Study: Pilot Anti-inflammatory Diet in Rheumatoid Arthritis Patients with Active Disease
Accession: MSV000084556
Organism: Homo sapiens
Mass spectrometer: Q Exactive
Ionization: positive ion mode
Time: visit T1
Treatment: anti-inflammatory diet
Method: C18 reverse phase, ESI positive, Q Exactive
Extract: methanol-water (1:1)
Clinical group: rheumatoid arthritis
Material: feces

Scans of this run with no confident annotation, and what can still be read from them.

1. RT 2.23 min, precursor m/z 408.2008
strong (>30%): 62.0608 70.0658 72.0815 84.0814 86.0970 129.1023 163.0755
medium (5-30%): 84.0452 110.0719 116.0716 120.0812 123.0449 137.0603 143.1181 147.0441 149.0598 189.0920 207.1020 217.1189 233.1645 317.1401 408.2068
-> C21H30NO7+; most likely C21H29NO7 as [M+H]+. No structure assigned. Estimated probability 0.84.
Annotated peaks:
62.0608 C2H8NO+
70.0658 C4H8N+
72.0815 C4H10N+
84.0452 C4H6NO+
84.0814 C5H10N+
86.0970 C5H12N+
116.0716 C5H10NO2+
120.0812 C8H10N+
123.0449 C7H7O2+
137.0603 C8H9O2+
147.0441 C9H7O2+
149.0598 C9H9O2+
163.0755 C10H11O2+
189.0920 C12H13O2+
207.1020 C12H15O3+
317.1401 C18H21O5+
408.2068 C21H30NO7+ (precursor)

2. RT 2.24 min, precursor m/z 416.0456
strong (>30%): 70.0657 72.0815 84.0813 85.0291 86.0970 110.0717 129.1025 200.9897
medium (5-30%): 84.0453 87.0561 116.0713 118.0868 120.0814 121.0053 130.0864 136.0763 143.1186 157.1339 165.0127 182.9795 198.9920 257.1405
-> By mass alone: 157.1339 C8H17N2O+, 143.1186 C7H15N2O+, 136.0763 C8H10NO+, 130.0864 C6H12NO2+, 129.1025 C6H13N2O+, 120.0814 C8H10N+, 118.0868 C5H12NO2+, 116.0713 C5H10NO2+, 110.0717 C5H8N3+, 87.0561 C3H7N2O+, 86.0970 C5H12N+, 85.0291 C4H5O2+, 84.0813 C5H10N+, 72.0815 C4H10N+, 70.0657 C4H8N+.

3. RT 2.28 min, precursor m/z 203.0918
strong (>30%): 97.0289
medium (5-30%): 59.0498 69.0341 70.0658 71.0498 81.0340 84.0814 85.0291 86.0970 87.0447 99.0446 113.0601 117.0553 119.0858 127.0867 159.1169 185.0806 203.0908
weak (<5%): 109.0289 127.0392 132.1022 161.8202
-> By mass alone: 127.0867 C6H11N2O+, 117.0553 C5H9O3+, 113.0601 C6H9O2+, 99.0446 C5H7O2+, 97.0289 C5H5O2+, 87.0447 C4H7O2+, 85.0291 C4H5O2+, 84.0814 C5H10N+, 81.0340 C5H5O+, 71.0498 C4H7O+, 70.0658 C4H8N+, 69.0341 C4H5O+, 59.0498 C3H7O+.

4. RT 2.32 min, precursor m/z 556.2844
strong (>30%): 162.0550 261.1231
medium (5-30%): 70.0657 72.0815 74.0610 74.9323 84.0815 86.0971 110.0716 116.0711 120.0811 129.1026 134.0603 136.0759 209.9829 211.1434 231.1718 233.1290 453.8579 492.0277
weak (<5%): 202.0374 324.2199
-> By mass alone: 136.0759 C8H10NO+, 129.1026 C6H13N2O+, 120.0811 C8H10N+, 116.0711 C5H10NO2+, 110.0716 C5H8N3+, 86.0971 C5H12N+, 84.0815 C5H10N+, 72.0815 C4H10N+, 70.0657 C4H8N+.

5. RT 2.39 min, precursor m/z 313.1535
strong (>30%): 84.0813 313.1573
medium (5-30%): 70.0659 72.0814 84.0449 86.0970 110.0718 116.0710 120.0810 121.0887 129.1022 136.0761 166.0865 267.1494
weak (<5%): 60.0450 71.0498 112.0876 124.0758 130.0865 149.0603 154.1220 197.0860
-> Mass differences fit CH2O2 to 267.1494. Ranked ion formulas (unconfirmed): C18H21N2O3+ (89% of fragment height). Top candidate: [M+H]+ of C18H20N2O3. If C18H21N2O3+: fragments: 267.1494 C17H19N2O+, 166.0865 C9H12NO2+, 154.1220 C9H16NO+, 149.0603 C9H9O2+, 136.0761 C8H10NO+, 130.0865 C6H12NO2+, 129.1022 C6H13N2O+, 124.0758 C7H10NO+, 120.0810 C8H10N+, 116.0710 C5H10NO2+, 86.0970 C5H12N+, 84.0813 C5H10N+, 84.0449 C4H6NO+, 72.0814 C4H10N+, 71.0498 C4H7O+, 70.0659 C4H8N+, 60.0450 C2H6NO+.

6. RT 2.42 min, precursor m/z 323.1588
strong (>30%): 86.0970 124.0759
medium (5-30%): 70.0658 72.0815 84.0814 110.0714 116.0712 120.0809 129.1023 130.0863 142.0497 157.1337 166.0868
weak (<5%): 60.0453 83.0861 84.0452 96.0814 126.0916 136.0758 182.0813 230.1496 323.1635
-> Best ion formula, uncertain: C16H23N2O5+. Estimated probability 0.70.
Annotated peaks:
70.0658 C4H8N+
72.0815 C4H10N+
84.0814 C5H10N+
86.0970 C5H12N+
96.0814 C6H10N+
116.0712 C5H10NO2+
120.0809 C8H10N+
124.0759 C7H10NO+
129.1023 C6H13N2O+
130.0863 C6H12NO2+
136.0758 C8H10NO+
142.0497 C6H8NO3+
157.1337 C8H17N2O+
166.0868 C9H12NO2+
323.1635 C16H23N2O5+ (precursor)

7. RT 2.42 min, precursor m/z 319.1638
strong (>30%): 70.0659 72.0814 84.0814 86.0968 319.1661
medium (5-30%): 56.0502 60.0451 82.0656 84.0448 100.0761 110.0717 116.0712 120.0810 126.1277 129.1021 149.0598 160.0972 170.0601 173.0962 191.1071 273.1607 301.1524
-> Best ion formula, uncertain: C17H23N2O4+. A better scan would help confirm this. Estimated probability 0.74.
Annotated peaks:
56.0502 C3H6N+
60.0451 C2H6NO+
70.0659 C4H8N+
72.0814 C4H10N+
82.0656 C5H8N+
84.0448 C4H6NO+
84.0814 C5H10N+
86.0968 C5H12N+
100.0761 C5H10NO+
116.0712 C5H10NO2+
120.0810 C8H10N+
126.1277 C8H16N+
129.1021 C6H13N2O+
149.0598 C9H9O2+
160.0972 C7H14NO3+
170.0601 C11H8NO+
173.0962 C12H13O+
191.1071 C12H15O2+
273.1607 C16H21N2O2+
319.1661 C17H23N2O4+ (precursor)

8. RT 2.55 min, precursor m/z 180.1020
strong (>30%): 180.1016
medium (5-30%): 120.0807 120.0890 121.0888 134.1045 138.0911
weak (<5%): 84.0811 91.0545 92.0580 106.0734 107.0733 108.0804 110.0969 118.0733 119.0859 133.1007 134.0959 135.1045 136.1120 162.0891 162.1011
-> C10H14NO2+; most likely C10H13NO2 as [M+H]+. No structure assigned. Estimated probability 0.90.
Annotated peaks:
84.0811 C5H10N+
91.0545 C7H7+
110.0969 C7H12N+
119.0859 C9H11+
120.0807 C8H10N+
121.0888 C8H11N+•
134.0959 C9H12N+
136.1120 C9H14N+
138.0911 C8H12NO+
180.1016 C10H14NO2+ (precursor)

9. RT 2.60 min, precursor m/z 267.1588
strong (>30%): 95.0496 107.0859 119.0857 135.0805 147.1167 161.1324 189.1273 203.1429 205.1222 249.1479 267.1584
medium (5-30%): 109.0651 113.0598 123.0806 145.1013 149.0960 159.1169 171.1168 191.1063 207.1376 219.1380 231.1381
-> Mass differences fit H2O to 249.1479, 2 H2O to 231.1381, C2H4O2 to 207.1376, CH2O2 + H2O to 203.1429. By mass alone: 161.1324 C12H17+, 159.1169 C12H15+, 147.1167 C11H15+, 145.1013 C11H13+, 135.0805 C9H11O+, 123.0806 C8H11O+, 119.0857 C9H11+, 113.0598 C6H9O2+, 109.0651 C7H9O+, 107.0859 C8H11+, 95.0496 C6H7O+.

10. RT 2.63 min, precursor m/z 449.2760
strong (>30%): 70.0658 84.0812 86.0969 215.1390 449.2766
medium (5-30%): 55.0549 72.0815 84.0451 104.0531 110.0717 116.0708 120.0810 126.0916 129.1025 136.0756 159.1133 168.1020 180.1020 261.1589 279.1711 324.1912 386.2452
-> Best ion formula, uncertain: C23H37N4O5+. The call may need more than this one scan. Estimated probability 0.58.
Annotated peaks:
55.0549 C4H7+
70.0658 C4H8N+
72.0815 C4H10N+
84.0451 C4H6NO+
84.0812 C5H10N+
86.0969 C5H12N+
110.0717 C5H8N3+
116.0708 C5H10NO2+
120.0810 C8H10N+
126.0916 C7H12NO+
129.1025 C6H13N2O+
136.0756 C8H10NO+
159.1133 C7H15N2O2+
168.1020 C9H14NO2+
180.1020 C10H14NO2+
215.1390 C10H19N2O3+
279.1711 C15H23N2O3+
324.1912 C16H26N3O4+
386.2452 C22H32N3O3+
449.2766 C23H37N4O5+ (precursor)

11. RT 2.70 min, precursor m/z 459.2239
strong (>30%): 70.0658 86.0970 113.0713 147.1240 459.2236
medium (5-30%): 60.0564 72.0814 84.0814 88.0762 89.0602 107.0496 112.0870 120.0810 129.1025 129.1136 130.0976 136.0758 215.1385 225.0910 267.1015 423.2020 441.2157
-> Best ion formula, uncertain: C23H31N4O6+. This ion alone may not settle the call. Estimated probability 0.58.
Annotated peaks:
70.0658 C4H8N+
72.0814 C4H10N+
84.0814 C5H10N+
86.0970 C5H12N+
88.0762 C4H10NO+
107.0496 C7H7O+
112.0870 C5H10N3+
113.0713 C5H9N2O+
120.0810 C8H10N+
129.1025 C6H13N2O+
129.1136 C5H13N4+
130.0976 C5H12N3O+
136.0758 C8H10NO+
147.1240 C5H15N4O+
215.1385 C10H19N2O3+
225.0910 C15H13O2+
267.1015 C17H15O3+
423.2020 C23H27N4O4+
441.2157 C23H29N4O5+
459.2236 C23H31N4O6+ (precursor)

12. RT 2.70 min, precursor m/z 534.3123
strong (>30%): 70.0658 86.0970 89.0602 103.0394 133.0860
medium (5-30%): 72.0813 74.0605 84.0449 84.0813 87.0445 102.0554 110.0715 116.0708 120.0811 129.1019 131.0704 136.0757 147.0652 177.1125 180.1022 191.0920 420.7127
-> Best ion formula, uncertain: C22H48NO13+. Estimated probability 0.54.
Annotated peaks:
87.0445 C4H7O2+
89.0602 C4H9O2+
103.0394 C4H7O3+
131.0704 C6H11O3+
133.0860 C6H13O3+
147.0652 C6H11O4+
177.1125 C8H17O4+
180.1022 C10H14NO2+
191.0920 C8H15O5+

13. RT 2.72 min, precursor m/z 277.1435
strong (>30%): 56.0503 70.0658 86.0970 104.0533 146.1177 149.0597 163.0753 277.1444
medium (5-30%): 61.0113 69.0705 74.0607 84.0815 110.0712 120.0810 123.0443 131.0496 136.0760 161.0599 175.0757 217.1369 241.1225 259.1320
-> Mass differences fit 2 H2O to 241.1225. By mass alone: 146.1177 C7H16NO2+, 123.0443 C7H7O2+, 120.0810 C8H10N+, 110.0712 C5H8N3+, 86.0970 C5H12N+, 84.0815 C5H10N+, 74.0607 C3H8NO+, 70.0658 C4H8N+, 69.0705 C5H9+, 56.0503 C3H6N+.

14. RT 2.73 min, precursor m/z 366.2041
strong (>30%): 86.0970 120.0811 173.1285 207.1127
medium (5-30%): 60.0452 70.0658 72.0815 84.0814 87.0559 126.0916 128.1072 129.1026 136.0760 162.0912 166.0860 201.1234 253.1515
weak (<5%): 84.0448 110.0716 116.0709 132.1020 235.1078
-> [M+H]+ of C18H27N3O5; a weak lead is Ser-Leu-Phe, CC(C)CC(NC(=O)C(N)CO)C(=O)NC(Cc1ccccc1)C(=O)O or something close to it. Estimated probability 0.52.
Possible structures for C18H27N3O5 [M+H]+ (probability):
Ser-Leu-Phe, CC(C)CC(NC(=O)C(N)CO)C(=O)NC(Cc1ccccc1)C(=O)O, p=0.26
Ser-Ile-Phe, CCC(C)C(NC(=O)C(N)CO)C(=O)NC(Cc1ccccc1)C(=O)O, p=0.07
other, p=0.67
Annotated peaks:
60.0452 C2H6NO+
70.0658 C4H8N+
72.0815 C4H10N+
84.0814 C5H10N+
86.0970 C5H12N+
87.0559 C3H7N2O+
110.0716 C5H8N3+
116.0709 C5H10NO2+
120.0811 C8H10N+
126.0916 C7H12NO+
128.1072 C7H14NO+
129.1026 C6H13N2O+
136.0760 C8H10NO+
162.0912 C10H12NO+
166.0860 C9H12NO2+
173.1285 C8H17N2O2+
201.1234 C9H17N2O3+
207.1127 C11H15N2O2+
235.1078 C12H15N2O3+

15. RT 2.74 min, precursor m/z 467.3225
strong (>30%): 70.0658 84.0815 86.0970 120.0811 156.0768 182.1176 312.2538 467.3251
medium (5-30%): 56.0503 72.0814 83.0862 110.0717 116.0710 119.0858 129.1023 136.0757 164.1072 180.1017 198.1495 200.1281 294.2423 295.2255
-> By mass alone: 164.1072 C10H14NO+, 156.0768 C6H10N3O2+, 136.0757 C8H10NO+, 129.1023 C6H13N2O+, 120.0811 C8H10N+, 119.0858 C9H11+, 116.0710 C5H10NO2+, 110.0717 C5H8N3+, 86.0970 C5H12N+, 84.0815 C5H10N+, 83.0862 C6H11+, 72.0814 C4H10N+, 70.0658 C4H8N+, 56.0503 C3H6N+. Ranked ion formulas (unconfirmed): C24H43N4O5+ (100% of fragment height).

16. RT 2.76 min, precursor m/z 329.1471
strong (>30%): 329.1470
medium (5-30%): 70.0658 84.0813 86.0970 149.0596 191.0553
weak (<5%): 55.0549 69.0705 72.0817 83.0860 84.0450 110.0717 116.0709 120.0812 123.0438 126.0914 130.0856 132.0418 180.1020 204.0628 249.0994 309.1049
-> Best ion formula, uncertain: C16H22N2NaO4+. Estimated probability 0.54.
Annotated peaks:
55.0549 C4H7+
69.0705 C5H9+
70.0658 C4H8N+
72.0817 C4H10N+
83.0860 C6H11+
84.0450 C4H6NO+
84.0813 C5H10N+
86.0970 C5H12N+
116.0709 C5H10NO2+
120.0812 C8H10N+
123.0438 C7H7O2+
126.0914 C7H12NO+
130.0856 C6H12NO2+
132.0418 C6H7NNaO+
149.0596 C9H9O2+
180.1020 C10H14NO2+
191.0553 C8H10NNaO3+•
204.0628 C9H11NNaO3+
329.1470 C16H22N2NaO4+ (precursor)

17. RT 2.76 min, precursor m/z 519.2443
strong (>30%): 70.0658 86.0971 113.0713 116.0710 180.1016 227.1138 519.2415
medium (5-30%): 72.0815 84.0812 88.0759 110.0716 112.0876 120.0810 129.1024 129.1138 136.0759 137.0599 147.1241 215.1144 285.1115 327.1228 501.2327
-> By mass alone: 147.1241 C5H15N4O+, 136.0759 C8H10NO+, 129.1138 C5H13N4+, 129.1024 C6H13N2O+, 120.0810 C8H10N+, 116.0710 C5H10NO2+, 113.0713 C5H9N2O+, 110.0716 C5H8N3+, 88.0759 C4H10NO+, 86.0971 C5H12N+, 84.0812 C5H10N+, 72.0815 C4H10N+, 70.0658 C4H8N+. Ranked ion formulas (unconfirmed): C25H35N4O8+ (100% of fragment height).

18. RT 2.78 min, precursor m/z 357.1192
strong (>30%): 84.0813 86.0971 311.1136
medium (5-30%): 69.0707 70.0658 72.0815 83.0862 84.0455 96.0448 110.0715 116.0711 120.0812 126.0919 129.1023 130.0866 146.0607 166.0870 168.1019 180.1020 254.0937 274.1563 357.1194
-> Mass differences fit CH2O2 to 311.1136. Ranked ion formulas (unconfirmed): C17H17N4O5+ (97% of fragment height). Top candidate: [M+H]+ of C17H16N4O5. If C17H17N4O5+: peaks explained: 311.1136 C16H15N4O3+, 254.0937 C14H12N3O2+, 166.0870 C9H12NO2+, 146.0607 C9H8NO+, 126.0919 C7H12NO+, 120.0812 C8H10N+, 116.0711 C5H10NO2+, 110.0715 C5H8N3+, 96.0448 C5H6NO+, 84.0813 C5H10N+, 84.0455 C4H6NO+, 83.0862 C6H11+, 72.0815 C4H10N+, 70.0658 C4H8N+, 69.0707 C5H9+.

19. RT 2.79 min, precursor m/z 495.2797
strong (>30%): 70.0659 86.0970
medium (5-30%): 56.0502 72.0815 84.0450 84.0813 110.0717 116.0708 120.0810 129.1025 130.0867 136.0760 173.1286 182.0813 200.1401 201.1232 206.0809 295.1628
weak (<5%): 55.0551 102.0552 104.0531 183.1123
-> C24H39N4O7+; most likely C24H38N4O7 as [M+H]+. No structure assigned. Likely class: Polypeptides. Estimated probability 0.90.
Possible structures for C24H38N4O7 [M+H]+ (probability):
CCC(C)C(NC(=O)C(N)CO)C(=O)NC(C(=O)NC(Cc1ccc(O)cc1)C(=O)O)C(C)CC (in silico), p=0.06
CCC(C)C(NC(=O)C(N)CO)C(=O)NC(CC(C)C)C(=O)NC(Cc1ccc(O)cc1)C(=O)O (in silico), p=0.04
other, p=0.90
Annotated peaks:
55.0551 C4H7+
56.0502 C3H6N+
70.0659 C4H8N+
72.0815 C4H10N+
84.0450 C4H6NO+
84.0813 C5H10N+
86.0970 C5H12N+
102.0552 C4H8NO2+
110.0717 C5H8N3+
116.0708 C5H10NO2+
120.0810 C8H10N+
129.1025 C6H13N2O+
130.0867 C6H12NO2+
136.0760 C8H10NO+
173.1286 C8H17N2O2+
182.0813 C9H12NO3+
183.1123 C9H15N2O2+
200.1401 C9H18N3O2+
201.1232 C9H17N2O3+
206.0809 C11H12NO3+

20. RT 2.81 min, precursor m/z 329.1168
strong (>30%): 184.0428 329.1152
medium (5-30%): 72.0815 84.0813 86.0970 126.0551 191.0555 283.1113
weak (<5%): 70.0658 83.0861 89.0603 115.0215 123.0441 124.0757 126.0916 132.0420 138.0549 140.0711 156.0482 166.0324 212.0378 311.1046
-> Best ion formula, uncertain: C14H21N2O5S+. Estimated probability 0.62.
Annotated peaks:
72.0815 C4H10N+
84.0813 C5H10N+
86.0970 C5H12N+
124.0757 C7H10NO+
126.0551 C6H8NO2+
184.0428 C8H10NO2S+
283.1113 C13H19N2O3S+
329.1152 C14H21N2O5S+ (precursor)

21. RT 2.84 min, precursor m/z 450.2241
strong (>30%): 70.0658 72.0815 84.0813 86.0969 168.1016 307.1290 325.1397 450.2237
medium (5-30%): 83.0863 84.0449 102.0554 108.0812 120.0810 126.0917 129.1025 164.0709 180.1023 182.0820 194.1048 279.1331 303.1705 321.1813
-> Mass differences fit C5H7NO3 to 321.1813. By mass alone: 129.1025 C6H13N2O+, 126.0917 C7H12NO+, 120.0810 C8H10N+, 108.0812 C7H10N+, 102.0554 C4H8NO2+, 86.0969 C5H12N+, 84.0813 C5H10N+, 84.0449 C4H6NO+, 83.0863 C6H11+, 72.0815 C4H10N+, 70.0658 C4H8N+. Ranked ion formulas (unconfirmed): C22H32N3O7+ (100% of fragment height).

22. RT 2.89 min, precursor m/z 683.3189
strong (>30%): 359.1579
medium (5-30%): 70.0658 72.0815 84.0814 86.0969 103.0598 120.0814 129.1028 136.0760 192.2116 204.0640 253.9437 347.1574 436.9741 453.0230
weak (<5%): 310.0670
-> By mass alone: 136.0760 C8H10NO+, 129.1028 C6H13N2O+, 120.0814 C8H10N+, 86.0969 C5H12N+, 84.0814 C5H10N+, 72.0815 C4H10N+, 70.0658 C4H8N+.
